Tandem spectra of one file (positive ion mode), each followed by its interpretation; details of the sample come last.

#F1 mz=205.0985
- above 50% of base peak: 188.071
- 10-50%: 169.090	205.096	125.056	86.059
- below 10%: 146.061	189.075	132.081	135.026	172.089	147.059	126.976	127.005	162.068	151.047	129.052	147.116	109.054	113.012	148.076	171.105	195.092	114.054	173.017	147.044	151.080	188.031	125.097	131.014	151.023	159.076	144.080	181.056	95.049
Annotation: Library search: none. No formula scored well. Precursor loses NH3 to 188.071. Small ions: 132.081 C9H10N+, 86.059 C4H8NO+. Retention time: 0.8 min.

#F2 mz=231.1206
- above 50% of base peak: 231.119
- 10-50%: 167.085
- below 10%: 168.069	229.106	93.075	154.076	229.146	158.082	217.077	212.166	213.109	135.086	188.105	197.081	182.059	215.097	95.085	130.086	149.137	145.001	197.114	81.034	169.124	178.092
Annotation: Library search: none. No formula scored well. Precursor loses H2O to 213.109. Small ions: 158.082 C7H12NO3+. Retention time: 0.9 min.

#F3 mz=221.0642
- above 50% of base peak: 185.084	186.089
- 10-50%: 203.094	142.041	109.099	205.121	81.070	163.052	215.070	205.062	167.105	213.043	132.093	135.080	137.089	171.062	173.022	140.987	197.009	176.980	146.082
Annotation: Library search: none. No formula scored well. Small ions: 81.070 C6H9+. Retention time: 0.9 min.

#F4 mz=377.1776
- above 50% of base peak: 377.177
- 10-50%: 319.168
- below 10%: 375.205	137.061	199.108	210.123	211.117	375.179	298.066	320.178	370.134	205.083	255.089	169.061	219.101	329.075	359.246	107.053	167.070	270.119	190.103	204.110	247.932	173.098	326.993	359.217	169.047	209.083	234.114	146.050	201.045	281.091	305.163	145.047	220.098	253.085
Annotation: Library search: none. No formula scored well. Small ions: 169.061 C7H9N2O3+. Retention time: 2.4 min.

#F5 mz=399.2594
- above 50% of base peak: 133.085	89.060 [C4H9O2+]
- 10-50%: 177.111	191.127 [C9H19O4+]	283.179	235.154 [C11H23O5+]	266.153	147.098	399.260 [C18H39O9+ precursor]	397.224
- below 10%: 103.075 [C5H11O2+]	341.214	288.093	178.110	166.104	279.117	234.064	131.076	313.025	101.057	149.117 [C7H17O3+]	120.984	175.097 [C8H15O4+]	293.133	134.107	173.117 [C9H17O3+]	237.135	279.177	305.049	321.106	337.105	381.244	164.083	241.066	267.119	273.091
Annotation: Ion C18H39O9+, likely [M+H]+ of C18H38O9; structure open. Retention time: 2.7 min.
Possible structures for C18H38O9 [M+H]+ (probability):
  OCCOCCOCCOCCCOCCCOCCOCCOCCO (0.21)
  COCCOCCOCCOCCOCCOCCOCCOCCOC (0.16)
  OCCOCCOCCOCCCCOCCOCCOCCOCCO (0.15)
  3,6,9,12,15,18,21,24-octaoxahexacosan-1-ol, CCOCCOCCOCCOCCOCCOCCOCCOCCO (0.06)
  something else (0.42)

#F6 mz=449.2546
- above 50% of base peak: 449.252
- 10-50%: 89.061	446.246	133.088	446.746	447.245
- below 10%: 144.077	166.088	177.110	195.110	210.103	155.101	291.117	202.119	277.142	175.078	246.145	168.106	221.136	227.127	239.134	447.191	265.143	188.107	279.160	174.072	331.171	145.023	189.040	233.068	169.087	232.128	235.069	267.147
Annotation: Tentative composition C20H42NaO7S+. This ion alone may not settle the call. Retention time: 3.5 min.

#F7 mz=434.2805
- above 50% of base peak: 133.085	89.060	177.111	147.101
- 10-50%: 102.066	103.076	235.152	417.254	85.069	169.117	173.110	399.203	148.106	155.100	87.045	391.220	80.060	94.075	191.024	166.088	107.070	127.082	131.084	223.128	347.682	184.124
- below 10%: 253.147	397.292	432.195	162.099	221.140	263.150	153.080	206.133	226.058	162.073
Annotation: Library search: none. No formula scored well. Precursor loses NH3 to 417.254. Small ions: 107.070 C4H11O3+, 103.076 C5H11O2+, 89.060 C4H9O2+. Possible markers: 89.060 (polyethylene glycol unit). Retention time: 3.7 min.

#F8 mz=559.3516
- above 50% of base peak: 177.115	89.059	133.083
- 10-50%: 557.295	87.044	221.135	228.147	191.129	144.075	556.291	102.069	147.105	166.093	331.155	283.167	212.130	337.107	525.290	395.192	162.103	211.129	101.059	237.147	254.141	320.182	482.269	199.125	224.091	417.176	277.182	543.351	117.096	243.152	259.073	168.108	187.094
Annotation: Tentative composition C25H52NO12+. The selected precursor is its M+1 isotope peak. Retention time: 3.8 min.

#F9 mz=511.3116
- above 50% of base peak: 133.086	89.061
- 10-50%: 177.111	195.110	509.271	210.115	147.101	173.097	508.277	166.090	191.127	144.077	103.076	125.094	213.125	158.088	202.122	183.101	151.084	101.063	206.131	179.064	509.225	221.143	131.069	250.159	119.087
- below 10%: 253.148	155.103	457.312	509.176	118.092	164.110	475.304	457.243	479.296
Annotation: Ion formula C24H47O11+; adduct and structure open. A better scan would help confirm this. Retention time: 3.8 min.

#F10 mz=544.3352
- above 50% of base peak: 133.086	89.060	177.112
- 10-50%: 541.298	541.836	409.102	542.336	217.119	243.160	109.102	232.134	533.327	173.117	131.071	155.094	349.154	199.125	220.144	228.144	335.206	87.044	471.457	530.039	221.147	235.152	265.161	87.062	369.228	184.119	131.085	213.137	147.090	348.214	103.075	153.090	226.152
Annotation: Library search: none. No formula scored well. Small ions: 173.117 C9H17O3+, 131.085 C10H11+, 89.060 C4H9O2+, 87.044 C4H7O2+. Possible markers: 89.060 (polyethylene glycol unit). Retention time: 3.8 min.

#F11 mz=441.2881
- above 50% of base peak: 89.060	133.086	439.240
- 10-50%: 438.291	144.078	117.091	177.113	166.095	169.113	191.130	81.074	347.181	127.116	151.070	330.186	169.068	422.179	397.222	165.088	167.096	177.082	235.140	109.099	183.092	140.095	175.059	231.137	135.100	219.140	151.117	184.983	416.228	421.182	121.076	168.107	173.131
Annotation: Tentative composition C21H45O7S+. Retention time: 3.8 min.

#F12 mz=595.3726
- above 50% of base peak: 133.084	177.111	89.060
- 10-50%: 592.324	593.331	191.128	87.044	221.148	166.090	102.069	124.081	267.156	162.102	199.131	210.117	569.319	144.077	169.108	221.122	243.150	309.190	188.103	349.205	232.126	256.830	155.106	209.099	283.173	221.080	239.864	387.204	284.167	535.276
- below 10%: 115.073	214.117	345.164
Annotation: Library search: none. No formula scored well. Small ions: 169.108 C7H13N4O+, 162.102 C9H12N3+, 89.060 C4H9O2+, 87.044 C4H7O2+. Possible markers: 89.060 (polyethylene glycol unit). Retention time: 4.0 min.

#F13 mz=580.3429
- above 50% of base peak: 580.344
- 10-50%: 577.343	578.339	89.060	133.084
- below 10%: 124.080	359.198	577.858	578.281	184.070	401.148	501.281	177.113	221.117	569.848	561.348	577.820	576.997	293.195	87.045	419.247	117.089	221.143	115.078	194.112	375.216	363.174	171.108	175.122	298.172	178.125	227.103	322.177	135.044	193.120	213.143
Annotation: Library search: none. No formula scored well. Small ions: 89.060 C4H9O2+. Possible markers: 89.060 (polyethylene glycol unit). Retention time: 4.1 min.

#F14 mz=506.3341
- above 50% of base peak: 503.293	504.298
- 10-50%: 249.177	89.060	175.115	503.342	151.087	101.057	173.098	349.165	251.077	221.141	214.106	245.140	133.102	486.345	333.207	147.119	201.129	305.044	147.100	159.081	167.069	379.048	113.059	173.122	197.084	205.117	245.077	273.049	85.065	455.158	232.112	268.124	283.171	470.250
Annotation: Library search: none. No formula scored well. Small ions: 151.087 C8H11N2O+, 89.060 C4H9O2+, 85.065 C5H9O+. Possible markers: 89.060 (polyethylene glycol unit). Retention time: 4.4 min.

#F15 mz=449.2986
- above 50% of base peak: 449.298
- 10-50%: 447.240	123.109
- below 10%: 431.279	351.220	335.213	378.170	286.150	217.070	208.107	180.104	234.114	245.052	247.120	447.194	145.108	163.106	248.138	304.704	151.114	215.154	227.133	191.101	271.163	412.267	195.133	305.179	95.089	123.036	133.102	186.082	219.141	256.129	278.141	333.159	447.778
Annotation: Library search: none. No formula scored well. Small ions: 145.108 C5H13N4O+. Retention time: 4.5 min.

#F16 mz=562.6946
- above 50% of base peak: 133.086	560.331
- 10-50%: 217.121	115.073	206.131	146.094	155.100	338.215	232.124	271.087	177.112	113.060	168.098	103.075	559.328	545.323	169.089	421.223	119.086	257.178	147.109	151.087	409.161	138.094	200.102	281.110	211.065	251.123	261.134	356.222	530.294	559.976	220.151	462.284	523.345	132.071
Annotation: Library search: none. No formula scored well. Small ions: 119.086 C9H11+, 113.060 C6H9O2+. Retention time: 4.7 min.
